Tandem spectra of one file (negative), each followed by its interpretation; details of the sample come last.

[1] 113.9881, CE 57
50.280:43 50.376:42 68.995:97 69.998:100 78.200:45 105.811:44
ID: The ion is C2F3O2-. The selected precursor is its M+1 isotope peak. Eluted at 220 s.

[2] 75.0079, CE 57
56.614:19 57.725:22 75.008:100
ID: Tentative composition C2H3O3-. May be an in-source fragment. Eluted at 198 s.

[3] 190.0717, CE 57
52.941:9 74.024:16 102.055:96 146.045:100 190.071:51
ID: [M-H]- of C7H13NO5; best candidate, uncertain: N-lactoylthreonine, CC(O)C(=O)NC(C(=O)O)C(C)O. Likely class: Carboxylic acids and derivatives. Eluted at 180 s.
Annotated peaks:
- 74.024 = C2H4NO2- (C5H8O3 lost)
- 102.055 = C4H8NO2- (C3H4O3 lost)
- 146.045 = C5H8NO4- (C2H4O lost)
- 190.071 = C7H12NO5- precursor
Ranked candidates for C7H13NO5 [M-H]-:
- 66% N-lactoylthreonine, CC(O)C(=O)NC(C(=O)O)C(C)O
- 34% not listed

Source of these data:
Instrument: Thermo Q Exactive HF hybrid Orbitrap
Sample metadata: run type: medium control; dose: 20 µM; material: bacterial growth medium; medium: Brain Heart Infusion; sample source: bacterial growth media; chromatography: HILIC; ACQUITY UPLC BEH Amide (150 x 2.1mm,1.7um)
Title: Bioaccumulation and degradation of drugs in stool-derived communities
